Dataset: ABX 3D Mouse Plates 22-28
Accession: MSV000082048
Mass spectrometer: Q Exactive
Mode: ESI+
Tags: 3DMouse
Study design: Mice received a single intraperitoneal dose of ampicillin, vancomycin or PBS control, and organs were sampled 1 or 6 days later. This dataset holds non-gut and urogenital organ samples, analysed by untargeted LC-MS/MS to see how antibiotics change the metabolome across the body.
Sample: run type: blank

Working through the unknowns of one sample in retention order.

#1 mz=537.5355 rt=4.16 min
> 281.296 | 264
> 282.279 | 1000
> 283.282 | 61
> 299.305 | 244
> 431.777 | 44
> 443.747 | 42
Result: Tentatively N-[2-(hexadecanoylamino)ethyl]hexadecanamide, CCCCCCCCCCCCCCCC(=O)NCCNC(=O)CCCCCCCCCCCCCCC or a related isomer (C34H68N2O2, [M+H]+). Likely class: Fatty Acyls.
Assigned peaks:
  281.296 C18H37N2+
  282.279 C18H36NO+
  299.305 C18H39N2O+
Possible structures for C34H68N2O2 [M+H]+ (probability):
  N-[2-(hexadecanoylamino)ethyl]hexadecanamide, CCCCCCCCCCCCCCCC(=O)NCCNC(=O)CCCCCCCCCCCCCCC, p=0.39
  not listed, p=0.61

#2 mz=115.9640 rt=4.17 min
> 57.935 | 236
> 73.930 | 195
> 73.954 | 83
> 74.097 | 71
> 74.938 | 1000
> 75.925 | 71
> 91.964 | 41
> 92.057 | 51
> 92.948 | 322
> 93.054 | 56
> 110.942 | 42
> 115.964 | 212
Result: Reads as inorganic or metal-containing ion.

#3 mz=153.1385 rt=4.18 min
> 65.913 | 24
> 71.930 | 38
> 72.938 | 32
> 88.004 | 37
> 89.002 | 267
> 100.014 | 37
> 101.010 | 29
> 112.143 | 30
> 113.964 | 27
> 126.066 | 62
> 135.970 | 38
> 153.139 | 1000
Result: Ion formula probably C9H17N2+. This scan alone may not settle the call.

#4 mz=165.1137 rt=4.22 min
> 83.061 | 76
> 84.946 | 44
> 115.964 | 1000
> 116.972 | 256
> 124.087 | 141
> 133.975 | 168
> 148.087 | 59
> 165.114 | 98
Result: Ion formula probably C8H13N4+. This scan alone may not settle the call. Much of the strong signal is not assigned to this ion.

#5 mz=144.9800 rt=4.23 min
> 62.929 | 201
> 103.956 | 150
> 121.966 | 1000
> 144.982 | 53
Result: Reads as inorganic or metal-containing ion. This scan alone may not settle the call.

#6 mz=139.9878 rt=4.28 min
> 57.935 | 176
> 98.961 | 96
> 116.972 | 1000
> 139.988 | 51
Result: Reads as inorganic or metal-containing ion.

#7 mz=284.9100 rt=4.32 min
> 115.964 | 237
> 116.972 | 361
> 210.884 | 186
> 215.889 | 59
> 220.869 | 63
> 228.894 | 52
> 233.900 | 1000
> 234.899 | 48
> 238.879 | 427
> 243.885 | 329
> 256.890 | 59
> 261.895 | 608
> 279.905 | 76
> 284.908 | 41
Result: Reads as inorganic or metal-containing ion.

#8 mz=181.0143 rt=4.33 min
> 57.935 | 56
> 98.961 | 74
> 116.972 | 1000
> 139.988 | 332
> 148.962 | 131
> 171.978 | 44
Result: Reads as inorganic or metal-containing ion.

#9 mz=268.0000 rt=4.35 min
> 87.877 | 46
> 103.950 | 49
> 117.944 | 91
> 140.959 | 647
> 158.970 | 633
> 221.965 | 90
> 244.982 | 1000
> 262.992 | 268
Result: Reads as inorganic or metal-containing ion.

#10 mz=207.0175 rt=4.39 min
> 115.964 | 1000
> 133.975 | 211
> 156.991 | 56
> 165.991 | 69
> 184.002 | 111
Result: Reads as inorganic or metal-containing ion. This scan alone may not settle the call.

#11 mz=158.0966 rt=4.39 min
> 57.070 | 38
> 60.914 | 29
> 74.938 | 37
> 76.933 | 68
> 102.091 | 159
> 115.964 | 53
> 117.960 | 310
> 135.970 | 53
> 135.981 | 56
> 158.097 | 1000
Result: Reads as inorganic or metal-containing ion.

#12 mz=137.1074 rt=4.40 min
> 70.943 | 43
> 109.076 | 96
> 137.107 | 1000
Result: Composition C8H13N2+; not identified further. This scan alone may not settle the call.
Assigned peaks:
  109.076 C6H9N2+ (C2H4 lost)
  137.107 precursor

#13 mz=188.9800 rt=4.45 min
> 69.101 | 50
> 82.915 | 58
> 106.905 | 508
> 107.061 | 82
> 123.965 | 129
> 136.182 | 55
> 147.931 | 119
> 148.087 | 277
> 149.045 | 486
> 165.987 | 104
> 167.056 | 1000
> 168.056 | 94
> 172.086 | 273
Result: Reads as siloxane background ion.

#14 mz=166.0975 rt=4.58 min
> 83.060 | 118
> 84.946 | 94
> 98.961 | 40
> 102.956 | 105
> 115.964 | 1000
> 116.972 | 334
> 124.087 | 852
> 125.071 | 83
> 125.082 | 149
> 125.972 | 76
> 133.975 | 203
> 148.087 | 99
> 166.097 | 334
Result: Composition C8H12N3O+; not identified further. This scan alone may not settle the call. Much of the strong signal is not assigned to this ion.

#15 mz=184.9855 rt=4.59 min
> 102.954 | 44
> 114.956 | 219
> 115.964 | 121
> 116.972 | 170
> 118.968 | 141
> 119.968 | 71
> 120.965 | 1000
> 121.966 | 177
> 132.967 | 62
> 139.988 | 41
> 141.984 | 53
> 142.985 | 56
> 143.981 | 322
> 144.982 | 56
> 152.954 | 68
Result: Reads as inorganic or metal-containing ion.

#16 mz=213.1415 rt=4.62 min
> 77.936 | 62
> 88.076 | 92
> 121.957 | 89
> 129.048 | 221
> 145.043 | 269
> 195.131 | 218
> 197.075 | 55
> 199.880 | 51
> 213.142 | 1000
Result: Precursor loses H2O to 195.131.

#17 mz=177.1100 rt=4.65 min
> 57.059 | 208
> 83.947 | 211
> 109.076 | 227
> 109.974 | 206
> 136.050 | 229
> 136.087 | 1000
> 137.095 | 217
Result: No confident match or formula.

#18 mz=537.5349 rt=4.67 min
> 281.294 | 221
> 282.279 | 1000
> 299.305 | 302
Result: Tentatively N-[2-(hexadecanoylamino)ethyl]hexadecanamide, CCCCCCCCCCCCCCCC(=O)NCCNC(=O)CCCCCCCCCCCCCCC or a related isomer (C34H68N2O2, [M+H]+).
Assigned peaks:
  281.294 C18H37N2+
  282.279 C18H36NO+
  299.305 C18H39N2O+
Possible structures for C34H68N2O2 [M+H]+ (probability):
  N-[2-(hexadecanoylamino)ethyl]hexadecanamide, CCCCCCCCCCCCCCCC(=O)NCCNC(=O)CCCCCCCCCCCCCCC, p=0.42
  2-hexyl-N-[2-(2-hexyldecanoylamino)ethyl]decanamide, CCCCCCCCC(CCCCCC)C(=O)NCCNC(=O)C(CCCCCC)CCCCCCCC, p=0.04
  not listed, p=0.54

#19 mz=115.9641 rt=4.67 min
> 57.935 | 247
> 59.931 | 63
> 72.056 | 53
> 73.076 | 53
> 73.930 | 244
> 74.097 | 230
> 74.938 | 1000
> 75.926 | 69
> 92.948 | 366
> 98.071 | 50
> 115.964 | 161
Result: Reads as inorganic or metal-containing ion.

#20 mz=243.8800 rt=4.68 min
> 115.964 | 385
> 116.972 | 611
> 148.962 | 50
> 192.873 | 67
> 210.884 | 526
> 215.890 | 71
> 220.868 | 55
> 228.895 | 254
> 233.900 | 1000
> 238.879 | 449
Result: Reads as inorganic or metal-containing ion.

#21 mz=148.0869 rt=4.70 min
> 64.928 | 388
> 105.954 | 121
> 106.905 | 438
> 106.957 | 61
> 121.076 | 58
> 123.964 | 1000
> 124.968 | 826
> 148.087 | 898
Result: Reads as inorganic or metal-containing ion.

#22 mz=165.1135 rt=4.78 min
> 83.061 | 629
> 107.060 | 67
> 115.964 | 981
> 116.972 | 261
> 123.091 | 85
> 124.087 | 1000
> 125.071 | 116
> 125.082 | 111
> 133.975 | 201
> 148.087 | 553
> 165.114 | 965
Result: Ion formula probably C8H13N4+.
Assigned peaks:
  83.061 C4H7N2+ (C4H6N2 lost)
  107.060 C6H7N2+ (C2H6N2 lost)
  123.091 C7H11N2+ (CH2N2 lost)
  124.087 C6H10N3+ (C2H3N lost)
  125.082 C5H9N4+ (C3H4 lost)
  148.087 C8H10N3+ (NH3 lost)
  165.114 precursor

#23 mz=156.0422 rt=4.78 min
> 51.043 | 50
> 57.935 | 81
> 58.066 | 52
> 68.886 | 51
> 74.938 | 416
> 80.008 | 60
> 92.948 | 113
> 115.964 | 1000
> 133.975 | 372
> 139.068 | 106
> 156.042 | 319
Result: Reads as inorganic or metal-containing ion.

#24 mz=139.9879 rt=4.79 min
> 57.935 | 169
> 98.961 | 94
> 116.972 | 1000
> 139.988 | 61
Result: Reads as inorganic or metal-containing ion.

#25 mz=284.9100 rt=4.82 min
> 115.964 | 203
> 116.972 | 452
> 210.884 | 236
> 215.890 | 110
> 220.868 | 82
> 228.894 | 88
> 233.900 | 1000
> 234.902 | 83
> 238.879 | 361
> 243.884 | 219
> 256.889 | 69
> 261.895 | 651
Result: Reads as inorganic or metal-containing ion.
